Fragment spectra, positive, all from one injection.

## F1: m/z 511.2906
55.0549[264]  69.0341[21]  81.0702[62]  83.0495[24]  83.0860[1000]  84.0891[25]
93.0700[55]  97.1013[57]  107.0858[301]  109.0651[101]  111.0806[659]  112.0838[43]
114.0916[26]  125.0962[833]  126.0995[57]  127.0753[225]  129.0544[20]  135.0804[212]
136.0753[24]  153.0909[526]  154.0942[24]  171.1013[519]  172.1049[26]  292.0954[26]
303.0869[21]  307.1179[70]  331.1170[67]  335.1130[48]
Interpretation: Small ions: 125.0962 C8H13O+, 111.0806 C7H11O+, 109.0651 C7H9O+, 107.0858 C8H11+, 97.1013 C7H13+, 93.0700 C7H9+, 83.0860 C6H11+, 81.0702 C6H9+, 55.0549 C4H7+. RT 4.2 min.

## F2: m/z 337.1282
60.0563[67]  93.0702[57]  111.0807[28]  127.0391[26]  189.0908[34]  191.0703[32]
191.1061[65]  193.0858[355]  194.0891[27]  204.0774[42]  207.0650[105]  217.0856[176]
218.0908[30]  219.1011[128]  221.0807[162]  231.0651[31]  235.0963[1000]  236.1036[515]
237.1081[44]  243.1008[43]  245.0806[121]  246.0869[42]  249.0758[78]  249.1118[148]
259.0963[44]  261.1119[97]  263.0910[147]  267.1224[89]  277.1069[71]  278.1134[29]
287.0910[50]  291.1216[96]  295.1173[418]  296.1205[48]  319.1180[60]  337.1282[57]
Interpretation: Small ions: 93.0702 C7H9+. RT 4.2 min.

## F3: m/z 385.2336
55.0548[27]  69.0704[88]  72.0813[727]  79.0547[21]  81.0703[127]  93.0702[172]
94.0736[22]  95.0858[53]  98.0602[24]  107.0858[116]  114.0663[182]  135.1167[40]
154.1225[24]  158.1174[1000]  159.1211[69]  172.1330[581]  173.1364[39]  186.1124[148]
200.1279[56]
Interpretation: Small ions: 114.0663 C4H8N3O+, 107.0858 C8H11+, 95.0858 C7H11+, 93.0702 C7H9+, 81.0703 C6H9+, 72.0813 C4H10N+, 69.0704 C5H9+. RT 4.2 min.

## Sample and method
Source: Euphorbiaceae
Acquired on: Q-Exactive Plus
Preparation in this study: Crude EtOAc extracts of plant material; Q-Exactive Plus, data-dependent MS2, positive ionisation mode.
Extract: ethyl acetate
Method: Q-Exactive Plus, ddMS2, positive mode
Material: plant crude extract
Setting: New Caledonia
Title: New Caledonian Euphorbiaceae part1
Accession: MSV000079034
